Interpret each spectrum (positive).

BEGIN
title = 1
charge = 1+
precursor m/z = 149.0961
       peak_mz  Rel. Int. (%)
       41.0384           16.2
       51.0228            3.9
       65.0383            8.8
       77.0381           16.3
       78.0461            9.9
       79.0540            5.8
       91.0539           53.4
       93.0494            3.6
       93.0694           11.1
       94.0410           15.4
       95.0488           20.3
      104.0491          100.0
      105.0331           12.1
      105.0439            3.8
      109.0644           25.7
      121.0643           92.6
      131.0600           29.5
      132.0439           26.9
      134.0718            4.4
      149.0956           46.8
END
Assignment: Composition C10H13O+; not identified further. (p = 1.00). Observed at 203 s. Energy setting: 35.
Structure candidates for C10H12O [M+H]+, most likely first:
- 29% Anethole, CC=Cc1ccc(OC)cc1
- 71% none of these
Peak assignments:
- 149.0956: C10H13O+ (precursor)
- 121.0643: C8H9O+ (C2H4 lost)
- 109.0644: C7H9O+ (C3H4 lost)
- 105.0331: C7H5O+ (C3H8 lost)
- 95.0488: C6H7O+ (C4H6 lost)
- 94.0410: C6H6O+•
- 93.0694: C7H9+ (C3H4O lost)
- 91.0539: C7H7+ (C3H6O lost)
- 79.0540: C6H7+ (C4H6O lost)
- 77.0381: C6H5+ (C4H8O lost)
- 65.0383: C5H5+ (C5H8O lost)
- 41.0384: C3H5+

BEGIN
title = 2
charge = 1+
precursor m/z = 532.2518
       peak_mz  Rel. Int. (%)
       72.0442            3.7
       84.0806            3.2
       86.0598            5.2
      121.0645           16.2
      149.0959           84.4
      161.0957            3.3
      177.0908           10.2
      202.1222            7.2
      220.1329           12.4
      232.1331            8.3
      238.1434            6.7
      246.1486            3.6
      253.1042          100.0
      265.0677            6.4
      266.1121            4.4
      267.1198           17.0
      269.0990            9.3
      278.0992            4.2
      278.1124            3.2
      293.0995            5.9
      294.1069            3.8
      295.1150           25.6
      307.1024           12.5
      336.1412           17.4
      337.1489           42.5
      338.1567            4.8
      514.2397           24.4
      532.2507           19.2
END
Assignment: Losses from the precursor: H2O to 514.2397. Ranked ion formulas (unconfirmed): C26H39NNaO9+ 0.83. If right, neutral C26H39NO9, [M+Na]+. Under C26H39NNaO9+: peaks explained: 514.2397 C26H37NNaO8+, 338.1567 C15H25NNaO6+, 337.1489 C14H25O9+, 336.1412 C15H23NNaO6+, 295.1150 C13H20NaO6+, 293.0995 C13H18NaO6+, 278.0992 C12H17NNaO5+, 269.0990 C11H18NaO6+, 267.1198 C12H20NaO5+, 265.0677 C11H14NaO6+, 253.1042 C11H18NaO5+, 238.1434 C13H20NO3+, 232.1331 C14H18NO2+, 220.1329 C13H18NO2+, 202.1222 C13H16NO+, 177.0908 C11H13O2+, 149.0959 C10H13O+, 121.0645 C8H9O+, 86.0598 C4H8NO+. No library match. Observed at 200 s. Energy setting: 35.

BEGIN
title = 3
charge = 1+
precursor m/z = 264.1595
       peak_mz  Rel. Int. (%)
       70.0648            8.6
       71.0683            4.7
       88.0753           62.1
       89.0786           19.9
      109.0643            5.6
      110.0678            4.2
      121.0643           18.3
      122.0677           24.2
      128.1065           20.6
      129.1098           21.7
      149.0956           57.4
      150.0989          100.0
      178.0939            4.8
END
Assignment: Ion C15H22NO3+, likely [M+H]+ of C15H21NO3; structure open. Some main peaks are unassigned, so the spectrum may be mixed. Observed at 199 s. Energy setting: 35.

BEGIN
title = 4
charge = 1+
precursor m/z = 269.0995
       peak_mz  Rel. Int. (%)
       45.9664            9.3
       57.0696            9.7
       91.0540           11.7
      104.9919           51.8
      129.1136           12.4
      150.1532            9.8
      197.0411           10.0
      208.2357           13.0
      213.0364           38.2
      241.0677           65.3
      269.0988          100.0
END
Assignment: Tentatively 2,4-Diethyl-thioxanthen-9-one, CCc1cc(CC)c2sc3ccccc3c(=O)c2c1 (C17H16OS, [M+H]+). A better scan would help confirm this. (p = 0.50). Observed at 196 s. Energy setting: 35.
Structure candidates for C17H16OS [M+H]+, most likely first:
- 50% 2,4-Diethyl-thioxanthen-9-one, CCc1cc(CC)c2sc3ccccc3c(=O)c2c1
- 4% 1,2-diethylthioxanthen-9-one, CCc1ccc2sc3ccccc3c(=O)c2c1CC
- 3% 2,7-diethylthioxanthen-9-one, CCc1ccc2sc3ccc(CC)cc3c(=O)c2c1
- 3% 1,4-diethylthioxanthen-9-one, CCc1ccc(CC)c2c(=O)c3ccccc3sc12
- 40% none of these
Peak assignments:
- 269.0988: C17H17OS+ (precursor)
- 241.0677: C15H13OS+ (C2H4 lost)
- 213.0364: C13H9OS+ (C4H8 lost)
- 197.0411: C13H9S+ (C4H8O lost)
- 91.0540: C7H7+
- 57.0696: C4H9+

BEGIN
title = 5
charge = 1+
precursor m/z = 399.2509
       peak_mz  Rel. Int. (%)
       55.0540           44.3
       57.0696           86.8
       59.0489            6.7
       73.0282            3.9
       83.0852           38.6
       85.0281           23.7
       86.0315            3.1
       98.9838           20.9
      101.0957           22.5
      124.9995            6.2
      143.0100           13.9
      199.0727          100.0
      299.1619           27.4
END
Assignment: Tentatively Tri(butoxyethyl)phosphate, CCCCOCCOP(=O)(OCCOCCCC)OCCOCCCC (C18H39O7P, [M+H]+). Class: Organic phosphoric acids and derivatives. (p = 0.54). Observed at 200 s. Energy setting: 35.
Structure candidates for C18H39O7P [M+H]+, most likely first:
- 54% Tri(butoxyethyl)phosphate, CCCCOCCOP(=O)(OCCOCCCC)OCCOCCCC
- 46% none of these
Peak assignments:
- 199.0727: C6H16O5P+
- 143.0100: C2H8O5P+
- 124.9995: C2H6O4P+
- 101.0957: C6H13O+
- 98.9838: H4O4P+
- 85.0281: C4H5O2+
- 83.0852: C6H11+
- 59.0489: C3H7O+
- 57.0696: C4H9+
- 55.0540: C4H7+

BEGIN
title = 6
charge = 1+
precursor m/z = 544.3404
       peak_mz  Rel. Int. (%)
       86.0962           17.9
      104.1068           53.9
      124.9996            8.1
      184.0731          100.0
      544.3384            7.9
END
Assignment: Tentatively the lipid LPC 20:4 (C28H50NO7P, [M+H]+). (p = 0.54). Observed at 198 s. Energy setting: 35.
Peak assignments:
- 544.3384: C28H51NO7P+ (precursor)
- 184.0731: C5H15NO4P+
- 124.9996: C2H6O4P+
- 104.1068: C5H14NO+
- 86.0962: C5H12N+

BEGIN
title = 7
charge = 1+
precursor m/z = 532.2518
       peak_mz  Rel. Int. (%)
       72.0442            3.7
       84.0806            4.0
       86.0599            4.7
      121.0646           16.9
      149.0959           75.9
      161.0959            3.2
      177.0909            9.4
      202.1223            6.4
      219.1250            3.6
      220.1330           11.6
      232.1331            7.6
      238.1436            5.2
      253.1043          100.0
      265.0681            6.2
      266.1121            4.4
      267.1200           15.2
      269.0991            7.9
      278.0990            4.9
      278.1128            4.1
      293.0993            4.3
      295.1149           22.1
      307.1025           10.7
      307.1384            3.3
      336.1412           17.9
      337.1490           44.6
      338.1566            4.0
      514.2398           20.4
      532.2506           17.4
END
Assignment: Losses from the precursor: H2O to 514.2398. Ranked ion formulas (unconfirmed): C26H39NNaO9+ 0.78. If right, neutral C26H39NO9, [M+Na]+. Under C26H39NNaO9+: fragments: 514.2398 C26H37NNaO8+, 338.1566 C15H25NNaO6+, 337.1490 C14H25O9+, 336.1412 C15H23NNaO6+, 295.1149 C13H20NaO6+, 293.0993 C13H18NaO6+, 278.0990 C12H17NNaO5+, 269.0991 C11H18NaO6+, 267.1200 C12H20NaO5+, 265.0681 C11H14NaO6+, 253.1043 C11H18NaO5+, 238.1436 C13H20NO3+, 232.1331 C14H18NO2+, 220.1330 C13H18NO2+, 202.1223 C13H16NO+, 177.0909 C11H13O2+, 149.0959 C10H13O+, 121.0646 C8H9O+, 86.0599 C4H8NO+. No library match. Observed at 195 s. Energy setting: 35.

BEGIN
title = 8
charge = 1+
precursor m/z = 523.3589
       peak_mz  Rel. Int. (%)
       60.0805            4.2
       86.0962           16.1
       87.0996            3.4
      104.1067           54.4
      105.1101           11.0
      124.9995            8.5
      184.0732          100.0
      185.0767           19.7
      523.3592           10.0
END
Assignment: Composition C26H53NO7P+; not identified further. Class: Glycerophospholipids. The selected precursor is its M+1 isotope peak. (p = 0.98). Observed at 204 s. Energy setting: 35.

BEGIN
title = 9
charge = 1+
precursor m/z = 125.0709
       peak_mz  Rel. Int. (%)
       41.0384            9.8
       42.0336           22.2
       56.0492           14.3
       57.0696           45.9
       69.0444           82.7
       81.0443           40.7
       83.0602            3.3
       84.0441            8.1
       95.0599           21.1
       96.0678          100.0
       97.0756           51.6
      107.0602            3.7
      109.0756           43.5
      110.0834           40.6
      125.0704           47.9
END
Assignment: Ion C6H9N2O+, likely [M+H]+ of C6H8N2O; structure open. (p = 0.82) The spectrum may be mixed. Observed at 197 s. Energy setting: 35.
Structure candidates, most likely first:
- 9% Cn1cnc(CC=O)c1 as [M+H]+
- 7% 1-(1H-imidazol-3-ium-3-yl)propan-2-one, CC(=O)C[n+]1cc[nH]c1 as [M+H]+
- 84% none of these
Peak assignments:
- 125.0704: C6H9N2O+ (precursor)
- 97.0756: C5H9N2+ (CO lost)
- 95.0599: C5H7N2+ (CH2O lost)
- 84.0441: C4H6NO+ (C2H3N lost)
- 81.0443: C4H5N2+ (C2H4O lost)
- 69.0444: C3H5N2+ (C3H4O lost)
- 57.0696: C4H9+ (C2N2O lost)
- 56.0492: C3H6N+ (C3H3NO lost)
- 42.0336: C2H4N+ (C4H5NO lost)
- 41.0384: C3H5+ (C3H4N2O lost)

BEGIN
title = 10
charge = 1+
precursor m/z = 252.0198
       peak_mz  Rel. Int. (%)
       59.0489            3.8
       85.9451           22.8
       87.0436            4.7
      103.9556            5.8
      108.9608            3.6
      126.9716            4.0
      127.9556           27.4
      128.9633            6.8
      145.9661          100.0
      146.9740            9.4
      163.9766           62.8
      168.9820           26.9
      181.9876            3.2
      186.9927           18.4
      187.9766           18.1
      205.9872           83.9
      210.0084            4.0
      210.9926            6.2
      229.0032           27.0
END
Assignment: Reads as inorganic or metal-containing ion. (p = 0.80). Observed at 203 s. Energy setting: 35.

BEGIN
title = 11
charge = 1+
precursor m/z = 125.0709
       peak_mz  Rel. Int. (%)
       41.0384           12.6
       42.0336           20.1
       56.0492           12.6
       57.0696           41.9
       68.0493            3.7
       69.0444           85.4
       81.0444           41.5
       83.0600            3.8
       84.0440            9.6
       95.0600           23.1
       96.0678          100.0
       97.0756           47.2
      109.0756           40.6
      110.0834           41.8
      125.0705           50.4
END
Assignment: Ion C6H9N2O+, likely [M+H]+ of C6H8N2O; structure open. (p = 0.82) The spectrum may be mixed. Observed at 202 s. Energy setting: 35.
Structure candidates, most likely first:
- 9% Cn1cnc(CC=O)c1 as [M+H]+
- 7% 1-(1H-imidazol-3-ium-3-yl)propan-2-one, CC(=O)C[n+]1cc[nH]c1 as [M+H]+
- 84% none of these
Peak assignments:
- 125.0705: C6H9N2O+ (precursor)
- 97.0756: C5H9N2+ (CO lost)
- 95.0600: C5H7N2+ (CH2O lost)
- 84.0440: C4H6NO+ (C2H3N lost)
- 81.0444: C4H5N2+ (C2H4O lost)
- 69.0444: C3H5N2+ (C3H4O lost)
- 57.0696: C4H9+ (C2N2O lost)
- 56.0492: C3H6N+ (C3H3NO lost)
- 42.0336: C2H4N+ (C4H5NO lost)
- 41.0384: C3H5+ (C3H4N2O lost)

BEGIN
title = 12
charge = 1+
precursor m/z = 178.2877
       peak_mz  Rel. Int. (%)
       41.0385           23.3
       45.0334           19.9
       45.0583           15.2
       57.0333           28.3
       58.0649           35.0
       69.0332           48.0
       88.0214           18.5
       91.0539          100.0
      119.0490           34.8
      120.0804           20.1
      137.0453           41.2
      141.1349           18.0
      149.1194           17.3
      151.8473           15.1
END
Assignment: No confident formula. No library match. Observed at 202 s. Energy setting: 35.

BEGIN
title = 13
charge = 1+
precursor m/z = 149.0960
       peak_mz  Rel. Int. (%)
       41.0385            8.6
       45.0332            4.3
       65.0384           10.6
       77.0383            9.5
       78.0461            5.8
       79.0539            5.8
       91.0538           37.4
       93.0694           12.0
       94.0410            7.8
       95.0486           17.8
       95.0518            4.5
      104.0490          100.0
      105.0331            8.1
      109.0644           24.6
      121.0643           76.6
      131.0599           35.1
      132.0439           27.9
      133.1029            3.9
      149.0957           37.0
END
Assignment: Composition C10H13O+; not identified further. (p = 1.00). Observed at 195 s. Energy setting: 35.
Structure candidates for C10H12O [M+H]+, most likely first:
- 29% Anethole, CC=Cc1ccc(OC)cc1
- 71% none of these
Peak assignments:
- 149.0957: C10H13O+ (precursor)
- 121.0643: C8H9O+ (C2H4 lost)
- 109.0644: C7H9O+ (C3H4 lost)
- 105.0331: C7H5O+ (C3H8 lost)
- 95.0486: C6H7O+ (C4H6 lost)
- 93.0694: C7H9+ (C3H4O lost)
- 91.0538: C7H7+ (C3H6O lost)
- 79.0539: C6H7+ (C4H6O lost)
- 77.0383: C6H5+ (C4H8O lost)
- 65.0384: C5H5+ (C5H8O lost)
- 45.0332: C2H5O+
- 41.0385: C3H5+

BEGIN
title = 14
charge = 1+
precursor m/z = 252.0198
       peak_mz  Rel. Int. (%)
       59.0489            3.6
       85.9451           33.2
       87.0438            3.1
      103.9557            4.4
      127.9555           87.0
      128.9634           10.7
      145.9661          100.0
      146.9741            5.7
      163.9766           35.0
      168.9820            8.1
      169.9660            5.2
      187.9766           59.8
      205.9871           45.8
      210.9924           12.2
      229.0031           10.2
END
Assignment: Reads as inorganic or metal-containing ion. (p = 0.80). Observed at 199 s. Energy setting: 35.

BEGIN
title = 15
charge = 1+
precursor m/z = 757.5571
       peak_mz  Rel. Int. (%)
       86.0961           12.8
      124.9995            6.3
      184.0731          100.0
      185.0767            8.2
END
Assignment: Tentatively PE-NMe(16:0/20:3(8Z,11Z,14Z)), CCCCCC=CCC=CCC=CCCCCCCC(=O)OC(COC(=O)CCCCCCCCCCCCCCC)COP(=O)(O)OCCNC or a related isomer (C42H78NO8P, [M+H]+). Class: Glycerophospholipids. The selected precursor is its M+1 isotope peak. (p = 0.52). Observed at 200 s. Energy setting: 35.

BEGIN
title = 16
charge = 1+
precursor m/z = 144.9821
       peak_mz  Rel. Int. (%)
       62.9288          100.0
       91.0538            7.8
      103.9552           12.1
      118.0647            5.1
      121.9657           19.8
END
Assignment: Reads as inorganic or metal-containing ion. (p = 0.80). Observed at 202 s. Energy setting: 35.

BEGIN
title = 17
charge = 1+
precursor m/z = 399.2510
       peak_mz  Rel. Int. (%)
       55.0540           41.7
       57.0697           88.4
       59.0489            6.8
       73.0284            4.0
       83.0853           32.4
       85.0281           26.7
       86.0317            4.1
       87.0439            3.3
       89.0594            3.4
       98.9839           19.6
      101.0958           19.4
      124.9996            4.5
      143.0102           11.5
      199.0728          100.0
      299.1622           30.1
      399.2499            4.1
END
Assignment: Tentatively Tri(butoxyethyl)phosphate, CCCCOCCOP(=O)(OCCOCCCC)OCCOCCCC (C18H39O7P, [M+H]+). Class: Organic phosphoric acids and derivatives. (p = 0.54). Observed at 196 s. Energy setting: 35.
Structure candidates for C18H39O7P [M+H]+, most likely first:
- 54% Tri(butoxyethyl)phosphate, CCCCOCCOP(=O)(OCCOCCCC)OCCOCCCC
- 46% none of these
Peak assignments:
- 399.2499: C18H40O7P+ (precursor)
- 199.0728: C6H16O5P+
- 143.0102: C2H8O5P+
- 124.9996: C2H6O4P+
- 101.0958: C6H13O+
- 98.9839: H4O4P+
- 85.0281: C4H5O2+
- 83.0853: C6H11+
- 73.0284: C3H5O2+
- 59.0489: C3H7O+
- 57.0697: C4H9+
- 55.0540: C4H7+

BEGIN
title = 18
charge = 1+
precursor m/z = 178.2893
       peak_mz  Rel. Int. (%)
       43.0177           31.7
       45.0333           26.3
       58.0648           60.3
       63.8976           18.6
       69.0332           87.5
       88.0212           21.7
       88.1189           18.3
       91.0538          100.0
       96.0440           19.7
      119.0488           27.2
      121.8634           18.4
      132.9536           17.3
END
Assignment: No confident formula. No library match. Observed at 201 s. Energy setting: 35.

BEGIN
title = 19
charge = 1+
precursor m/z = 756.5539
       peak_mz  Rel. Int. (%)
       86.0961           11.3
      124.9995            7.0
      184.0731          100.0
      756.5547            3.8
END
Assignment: Ion C42H79NO8P+, likely [M+H]+ of C42H78NO8P; structure open. Class: Glycerophospholipids. (p = 0.93). Observed at 201 s. Energy setting: 35.
Peak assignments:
- 756.5547: C42H79NO8P+ (precursor)
- 184.0731: C5H15NO4P+
- 124.9995: C2H6O4P+
- 86.0961: C5H12N+

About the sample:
Organism: Homo sapiens
Acquired on: Thermo Orbitrap Fusion Lumos Tribrid
Material: bone marrow serum
Treatment: CD19 CAR T cell therapy
Clinical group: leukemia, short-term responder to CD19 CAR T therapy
Method: HILIC positive
Time: day 28 after CAR T infusion
This injection: sample source: Bone marrow serum
Study: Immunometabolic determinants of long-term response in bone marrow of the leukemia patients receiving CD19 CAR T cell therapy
